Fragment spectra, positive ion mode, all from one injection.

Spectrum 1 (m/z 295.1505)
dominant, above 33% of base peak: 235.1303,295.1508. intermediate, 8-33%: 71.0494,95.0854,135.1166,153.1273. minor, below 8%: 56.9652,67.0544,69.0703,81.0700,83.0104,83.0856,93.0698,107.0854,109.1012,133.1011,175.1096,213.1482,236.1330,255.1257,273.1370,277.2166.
C14H24NaO5+; most likely C14H24O5 as [M+Na]+. No structure assigned. A better scan would help confirm this. Confidence 0.83. Retention time: 4.5 min.
Fragment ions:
295.1508 C14H24NaO5+ (precursor)
235.1303 C12H20NaO3+
213.1482 C12H21O3+
175.1096 C10H16NaO+
153.1273 C10H17O+
135.1166 C10H15+
109.1012 C8H13+
107.0854 C8H11+
95.0854 C7H11+
93.0698 C7H9+
83.0856 C6H11+
81.0700 C6H9+
71.0494 C4H7O+

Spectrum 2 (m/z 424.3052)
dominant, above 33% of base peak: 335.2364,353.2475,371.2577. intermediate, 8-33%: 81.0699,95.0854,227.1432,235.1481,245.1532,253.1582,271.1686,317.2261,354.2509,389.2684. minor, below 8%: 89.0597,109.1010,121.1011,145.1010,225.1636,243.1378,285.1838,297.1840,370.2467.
Tentatively 7-Ketodeoxycholic acid, CC(CCC(=O)O)C1CCC2C3C(=O)CC4CC(O)CCC4(C)C3CC(O)C12C (C24H38O5, [M+NH4]+). Likely class: Steroids and steroid derivatives. Confidence 0.66. Retention time: 4.6 min.
Candidates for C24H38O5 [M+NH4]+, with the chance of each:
7-Ketodeoxycholic acid, CC(CCC(=O)O)C1CCC2C3C(=O)CC4CC(O)CCC4(C)C3CC(O)C12C 0.66
none of these 0.34
Fragment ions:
389.2684 C24H37O4+
371.2577 C24H35O3+
353.2475 C24H33O2+
335.2364 C24H31O+
227.1432 C16H19O+
225.1636 C17H21+
145.1010 C11H13+
109.1010 C8H13+
95.0854 C7H11+
81.0699 C6H9+

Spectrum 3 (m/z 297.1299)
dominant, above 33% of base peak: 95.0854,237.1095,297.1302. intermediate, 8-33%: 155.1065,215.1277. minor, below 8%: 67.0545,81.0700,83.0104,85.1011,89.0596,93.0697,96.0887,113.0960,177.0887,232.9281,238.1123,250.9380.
C13H22NaO6+; most likely C13H22O6 as [M+Na]+. No structure assigned. Confidence 0.87. Retention time: 4.4 min.
Candidates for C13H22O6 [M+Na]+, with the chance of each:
(3,5-diacetyloxy-2,4-dimethylpentyl) acetate, CC(=O)OCC(C)C(OC(C)=O)C(C)COC(C)=O 0.05
2,2-bis(acetyloxymethyl)pentyl acetate, CCCC(COC(C)=O)(COC(C)=O)COC(C)=O 0.05
4,7-diacetyloxyheptyl acetate, CC(=O)OCCCC(CCCOC(C)=O)OC(C)=O 0.04
none of these 0.86
Fragment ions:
297.1302 C13H22NaO6+ (precursor)
237.1095 C11H18NaO4+
215.1277 C11H19O4+
155.1065 C9H15O2+
113.0960 C7H13O+
95.0854 C7H11+
67.0545 C5H7+

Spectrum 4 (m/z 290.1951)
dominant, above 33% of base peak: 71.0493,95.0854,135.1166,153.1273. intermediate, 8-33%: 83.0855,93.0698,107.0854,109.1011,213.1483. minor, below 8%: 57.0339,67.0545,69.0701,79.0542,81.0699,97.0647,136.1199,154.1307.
C14H28NO5+; most likely C14H24O5 as [M+NH4]+. No structure assigned. Confidence 0.83. Retention time: 4.5 min.
Fragment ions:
213.1483 C12H21O3+
153.1273 C10H17O+
135.1166 C10H15+
109.1011 C8H13+
107.0854 C8H11+
97.0647 C6H9O+
95.0854 C7H11+
93.0698 C7H9+
83.0855 C6H11+
81.0699 C6H9+
71.0493 C4H7O+
67.0545 C5H7+

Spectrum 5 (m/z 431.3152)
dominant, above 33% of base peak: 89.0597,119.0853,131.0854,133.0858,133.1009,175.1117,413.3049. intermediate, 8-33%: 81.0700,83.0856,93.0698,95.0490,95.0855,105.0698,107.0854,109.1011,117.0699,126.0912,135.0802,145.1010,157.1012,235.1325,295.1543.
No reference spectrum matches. No confident formula. Losses from the precursor: H2O to 413.3049. Low-mass fragments fit 157.1012 C12H13+, 145.1010 C11H13+, 131.0854 C10H11+, 119.0853 C9H11+, 117.0699 C9H9+, 109.1011 C8H13+, 107.0854 C8H11+, 105.0698 C8H9+, 95.0855 C7H11+, 93.0698 C7H9+, 89.0597 C4H9O2+, 83.0856 C6H11+, 81.0700 C6H9+. Retention time: 4.5 min.

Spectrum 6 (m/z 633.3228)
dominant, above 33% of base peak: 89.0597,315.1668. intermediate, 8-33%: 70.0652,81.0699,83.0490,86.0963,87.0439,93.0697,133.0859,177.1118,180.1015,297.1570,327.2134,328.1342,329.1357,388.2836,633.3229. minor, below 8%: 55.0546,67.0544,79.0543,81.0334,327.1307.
Ion formula probably C33H46N4NaO7+. This ion alone may not settle the call. Confidence 0.67. Retention time: 4.5 min.
Fragment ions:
633.3229 C33H46N4NaO7+ (precursor)
328.1342 C22H18NO2+
180.1015 C10H14NO2+
93.0697 C7H9+
87.0439 C4H7O2+
86.0963 C5H12N+
83.0490 C5H7O+
81.0699 C6H9+
81.0334 C5H5O+
79.0543 C6H7+
70.0652 C4H8N+
67.0544 C5H7+
55.0546 C4H7+

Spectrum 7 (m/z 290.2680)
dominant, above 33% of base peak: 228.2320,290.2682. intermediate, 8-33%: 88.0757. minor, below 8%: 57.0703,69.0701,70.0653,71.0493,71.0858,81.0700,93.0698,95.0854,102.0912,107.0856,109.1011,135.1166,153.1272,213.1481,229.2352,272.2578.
[M+H]+ of C16H35NO3; probably 2-[decyl-[2-(2-hydroxyethoxy)ethyl]amino]ethanol, CCCCCCCCCCN(CCO)CCOCCO or a near isomer. Likely class: Organonitrogen compounds. Confidence 0.73. Retention time: 4.6 min.
Candidates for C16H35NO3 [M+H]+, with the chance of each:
2-[decyl-[2-(2-hydroxyethoxy)ethyl]amino]ethanol, CCCCCCCCCCN(CCO)CCOCCO 0.73
none of these 0.27
Fragment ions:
290.2682 C16H36NO3+ (precursor)
272.2578 C16H34NO2+
228.2320 C14H30NO+
153.1272 C10H17O+
135.1166 C10H15+
102.0912 C5H12NO+
95.0854 C7H11+
88.0757 C4H10NO+
70.0653 C4H8N+
57.0703 C4H9+

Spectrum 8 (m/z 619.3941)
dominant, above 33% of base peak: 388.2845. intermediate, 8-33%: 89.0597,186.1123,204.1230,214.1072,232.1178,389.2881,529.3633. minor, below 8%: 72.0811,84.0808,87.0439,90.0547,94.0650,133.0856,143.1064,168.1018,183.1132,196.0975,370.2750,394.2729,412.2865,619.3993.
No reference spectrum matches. Formula candidates: C34H55N2O8+ (100% of fragment height). Low-mass fragments fit 94.0650 C6H8N+, 89.0597 C4H9O2+. Retention time: 4.5 min.

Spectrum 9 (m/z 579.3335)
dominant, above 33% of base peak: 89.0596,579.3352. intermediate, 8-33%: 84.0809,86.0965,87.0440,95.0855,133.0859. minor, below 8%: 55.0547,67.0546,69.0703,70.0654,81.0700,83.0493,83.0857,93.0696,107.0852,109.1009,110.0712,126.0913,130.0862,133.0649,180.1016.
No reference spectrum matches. No confident formula. Low-mass fragments fit 130.0862 C6H12NO2+, 110.0712 C5H8N3+, 109.1009 C8H13+, 107.0852 C8H11+, 95.0855 C7H11+, 93.0696 C7H9+, 89.0596 C4H9O2+, 87.0440 C4H7O2+, 86.0965 C5H12N+, 84.0809 C5H10N+, 83.0857 C6H11+, 83.0493 C5H7O+, 81.0700 C6H9+, 70.0654 C4H8N+, 69.0703 C5H9+, 67.0546 C5H7+, 55.0547 C4H7+. Retention time: 4.5 min.

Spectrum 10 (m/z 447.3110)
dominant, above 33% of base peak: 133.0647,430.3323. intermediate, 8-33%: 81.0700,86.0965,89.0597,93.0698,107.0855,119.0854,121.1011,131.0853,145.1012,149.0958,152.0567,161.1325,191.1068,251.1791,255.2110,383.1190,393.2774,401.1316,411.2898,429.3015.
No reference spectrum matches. No confident formula. Losses from the precursor: H2O to 429.3015, 2 H2O to 411.2898. Low-mass fragments fit 161.1325 C12H17+, 145.1012 C11H13+, 131.0853 C10H11+, 119.0854 C9H11+, 107.0855 C8H11+, 93.0698 C7H9+, 89.0597 C4H9O2+, 86.0965 C5H12N+, 81.0700 C6H9+. Retention time: 4.6 min.

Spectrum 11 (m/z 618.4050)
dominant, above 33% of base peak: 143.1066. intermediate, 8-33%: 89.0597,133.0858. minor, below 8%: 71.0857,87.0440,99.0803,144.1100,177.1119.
[M+NH4]+ of C28H56O13, probably CCCCCC(=O)OCCOCCOCCOCCOCCOCCOCCOCCOCCOCCOCCO. Confidence 0.72. Retention time: 4.6 min.
Candidates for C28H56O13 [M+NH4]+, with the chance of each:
CCCCCC(=O)OCCOCCOCCOCCOCCOCCOCCOCCOCCOCCOCCO 0.72
CCC(C)(C)C(=O)OCCOCCOCCOCCOCCOCCOCCOCCOCCOCCOCCO 0.03
none of these 0.25
Fragment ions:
143.1066 C8H15O2+ (*CCOC(=O)CCCCC)
89.0597 C4H9O2+ (*CCOCCO)

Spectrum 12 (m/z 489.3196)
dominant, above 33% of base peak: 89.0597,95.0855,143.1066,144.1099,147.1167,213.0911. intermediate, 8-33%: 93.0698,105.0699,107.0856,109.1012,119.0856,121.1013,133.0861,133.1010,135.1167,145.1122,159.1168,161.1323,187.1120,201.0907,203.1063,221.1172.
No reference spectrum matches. No confident formula. Low-mass fragments fit 161.1323 C12H17+, 159.1168 C12H15+, 147.1167 C11H15+, 135.1167 C10H15+, 119.0856 C9H11+, 109.1012 C8H13+, 107.0856 C8H11+, 105.0699 C8H9+, 95.0855 C7H11+, 93.0698 C7H9+, 89.0597 C4H9O2+. Retention time: 4.4 min.

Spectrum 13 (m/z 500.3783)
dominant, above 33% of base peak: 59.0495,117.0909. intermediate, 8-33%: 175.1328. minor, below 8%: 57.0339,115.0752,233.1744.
[M+NH4]+ of C24H50O9, probably PPG (8), CC(O)COC(C)COC(C)COC(C)COC(C)COC(C)COC(C)COC(C)CO. Likely class: Organooxygen compounds. Confidence 0.72. Retention time: 4.5 min.
Candidates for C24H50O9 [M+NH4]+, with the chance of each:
PPG (8), CC(O)COC(C)COC(C)COC(C)COC(C)COC(C)COC(C)COC(C)CO 0.72
CC(O)COC(C)COC(C)COC(C)COCC(C)OCC(C)OCC(C)OCC(C)O 0.06
none of these 0.22
Fragment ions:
233.1744 C12H25O4+
175.1328 C9H19O3+
117.0909 C6H13O2+
59.0495 C3H7O+
57.0339 C3H5O+

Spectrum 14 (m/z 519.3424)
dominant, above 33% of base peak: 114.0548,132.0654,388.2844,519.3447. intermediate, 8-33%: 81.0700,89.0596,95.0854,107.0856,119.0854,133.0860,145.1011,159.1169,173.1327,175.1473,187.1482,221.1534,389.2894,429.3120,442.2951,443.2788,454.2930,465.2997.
Ion formula probably C29H47N2O6+. A better scan would help confirm this. Confidence 0.84. Retention time: 4.5 min.
Fragment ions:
519.3447 C29H47N2O6+ (precursor)
454.2930 C28H40NO4+
443.2788 C27H39O5+
442.2951 C27H40NO4+
429.3120 C26H41N2O3+
388.2844 C24H38NO3+
221.1534 C14H21O2+
187.1482 C14H19+
175.1473 C13H19+
173.1327 C13H17+
159.1169 C12H15+
145.1011 C11H13+
132.0654 C5H10NO3+
119.0854 C9H11+
114.0548 C5H8NO2+
107.0856 C8H11+
95.0854 C7H11+
81.0700 C6H9+

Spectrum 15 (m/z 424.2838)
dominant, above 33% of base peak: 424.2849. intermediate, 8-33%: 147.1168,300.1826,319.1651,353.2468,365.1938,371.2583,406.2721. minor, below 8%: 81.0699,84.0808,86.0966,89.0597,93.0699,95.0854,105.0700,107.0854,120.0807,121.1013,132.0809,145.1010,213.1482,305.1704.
Ion formula probably C27H38NO3+. Confidence 0.58. Retention time: 4.4 min.
Candidates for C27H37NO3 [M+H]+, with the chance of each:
CC1c2ccc3c(c2C2(O)CC4CCC1N2C4)CC1C3CC(O)C2CC(O)CCC21C 0.31
none of these 0.69
Fragment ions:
424.2849 C27H38NO3+ (precursor)
406.2721 C27H36NO2+
371.2583 C24H35O3+
353.2468 C24H33O2+
213.1482 C12H21O3+
147.1168 C11H15+
145.1010 C11H13+
132.0809 C9H10N+
120.0807 C8H10N+
107.0854 C8H11+
105.0700 C8H9+
95.0854 C7H11+
93.0699 C7H9+
86.0966 C5H12N+
84.0808 C5H10N+
81.0699 C6H9+

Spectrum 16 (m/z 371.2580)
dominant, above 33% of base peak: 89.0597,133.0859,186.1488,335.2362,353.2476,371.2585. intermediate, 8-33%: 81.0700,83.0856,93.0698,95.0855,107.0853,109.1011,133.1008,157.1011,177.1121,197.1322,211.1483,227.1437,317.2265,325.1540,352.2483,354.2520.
C24H35O3+; most likely C24H38O5 as [M+H-2H2O]+. No structure assigned. Likely class: Steroids and steroid derivatives. Confidence 0.81. Retention time: 4.6 min.
Fragment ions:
371.2585 C24H35O3+ (precursor)
353.2476 C24H33O2+
335.2362 C24H31O+
317.2265 C24H29+
227.1437 C16H19O+
211.1483 C16H19+
197.1322 C15H17+
157.1011 C12H13+
109.1011 C8H13+
107.0853 C8H11+
95.0855 C7H11+
93.0698 C7H9+
83.0856 C6H11+
81.0700 C6H9+

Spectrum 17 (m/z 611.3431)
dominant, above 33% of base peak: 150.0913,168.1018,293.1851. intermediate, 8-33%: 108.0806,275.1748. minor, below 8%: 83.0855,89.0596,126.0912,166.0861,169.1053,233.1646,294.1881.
Ion formula probably C33H47N4O7+. Likely class: Tetrapyrroles and derivatives. Confidence 0.85. Retention time: 4.5 min.
Fragment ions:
293.1851 C16H25N2O3+
275.1748 C16H23N2O2+
168.1018 C9H14NO2+
150.0913 C9H12NO+
126.0912 C7H12NO+
108.0806 C7H10N+

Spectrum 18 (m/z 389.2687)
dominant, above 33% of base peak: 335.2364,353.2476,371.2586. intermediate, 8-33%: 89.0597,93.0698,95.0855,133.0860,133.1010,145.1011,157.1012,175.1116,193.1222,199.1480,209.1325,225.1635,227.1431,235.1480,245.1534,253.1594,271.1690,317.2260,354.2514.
[M+H-H2O]+ of C24H38O5, probably 7-Ketodeoxycholic acid, CC(CCC(=O)O)C1CCC2C3C(=O)CC4CC(O)CCC4(C)C3CC(O)C12C. Likely class: Steroids and steroid derivatives. Confidence 0.75. Retention time: 4.6 min.
Candidates, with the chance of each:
7-Ketodeoxycholic acid, CC(CCC(=O)O)C1CCC2C3C(=O)CC4CC(O)CCC4(C)C3CC(O)C12C as [M+H-H2O]+ 0.75
9(11),(5beta)-Cholenic acid-3alpha-ol-12-one, CC(CCC(=O)O)C1CCC2C3CCC4CC(O)CCC4(C)C3=CC(=O)C12C as [M+H]+ 0.04
none of these 0.21
Fragment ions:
371.2586 C24H35O3+
353.2476 C24H33O2+
335.2364 C24H31O+
317.2260 C24H29+
271.1690 C18H23O2+
245.1534 C16H21O2+
227.1431 C16H19O+
225.1635 C17H21+
209.1325 C16H17+
199.1480 C15H19+
193.1222 C12H17O2+
175.1116 C12H15O+
157.1012 C12H13+
145.1011 C11H13+
95.0855 C7H11+
93.0698 C7H9+

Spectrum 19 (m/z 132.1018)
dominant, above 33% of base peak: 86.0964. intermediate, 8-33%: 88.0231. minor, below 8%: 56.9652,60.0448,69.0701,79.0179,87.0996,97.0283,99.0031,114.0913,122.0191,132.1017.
Tentatively Leucine, CC(C)CC(N)C(=O)O or a related isomer (C6H13NO2, [M+H]+). Likely class: Carboxylic acids and derivatives. Confidence 0.50. Retention time: 4.4 min.
Candidates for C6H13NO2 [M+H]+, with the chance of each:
Leucine, CC(C)CC(N)C(=O)O 0.50
Isoleucine, CCC(C)C(N)C(=O)O 0.08
Norleucine, CCCCC(N)C(=O)O 0.03
none of these 0.39
Fragment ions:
132.1017 C6H14NO2+ (precursor)
86.0964 C5H12N+
69.0701 C5H9+

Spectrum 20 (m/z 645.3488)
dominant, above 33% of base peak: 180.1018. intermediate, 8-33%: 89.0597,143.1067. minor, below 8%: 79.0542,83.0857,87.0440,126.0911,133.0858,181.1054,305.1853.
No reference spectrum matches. No confident formula. Low-mass fragments fit 143.1067 C8H15O2+, 89.0597 C4H9O2+. Retention time: 4.6 min.

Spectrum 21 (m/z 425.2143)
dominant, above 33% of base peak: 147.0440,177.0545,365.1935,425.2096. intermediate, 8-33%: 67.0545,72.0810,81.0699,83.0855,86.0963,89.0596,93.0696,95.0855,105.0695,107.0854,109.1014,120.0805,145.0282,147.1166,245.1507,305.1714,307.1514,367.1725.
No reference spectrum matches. No confident formula. Losses from the precursor: C2H4O2 to 365.1935, C6H12O6 to 245.1507. Low-mass fragments fit 147.1166 C11H15+, 120.0805 C8H10N+, 109.1014 C8H13+, 107.0854 C8H11+, 105.0695 C8H9+, 95.0855 C7H11+, 93.0696 C7H9+, 89.0596 C4H9O2+, 86.0963 C5H12N+, 83.0855 C6H11+, 81.0699 C6H9+, 72.0810 C4H10N+, 67.0545 C5H7+. Retention time: 4.5 min.

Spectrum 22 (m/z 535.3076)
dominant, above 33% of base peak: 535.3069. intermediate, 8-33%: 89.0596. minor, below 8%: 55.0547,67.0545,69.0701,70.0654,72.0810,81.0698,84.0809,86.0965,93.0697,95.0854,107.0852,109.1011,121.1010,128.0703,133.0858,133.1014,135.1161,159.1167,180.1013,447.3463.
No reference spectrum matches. No confident formula. Low-mass fragments fit 159.1167 C12H15+, 135.1161 C10H15+, 109.1011 C8H13+, 107.0852 C8H11+, 95.0854 C7H11+, 93.0697 C7H9+, 89.0596 C4H9O2+, 86.0965 C5H12N+, 84.0809 C5H10N+, 81.0698 C6H9+, 72.0810 C4H10N+, 70.0654 C4H8N+, 69.0701 C5H9+, 67.0545 C5H7+, 55.0547 C4H7+. Retention time: 4.5 min.

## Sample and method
Source: Homo sapiens
Instrument: Q Exactive
Study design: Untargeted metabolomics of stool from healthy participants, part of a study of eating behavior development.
Material: stool
Method: C18 RP-UHPLC, Q Exactive, positive mode
Clinical group: healthy
Extract: ethanol-water (9:1)
Title: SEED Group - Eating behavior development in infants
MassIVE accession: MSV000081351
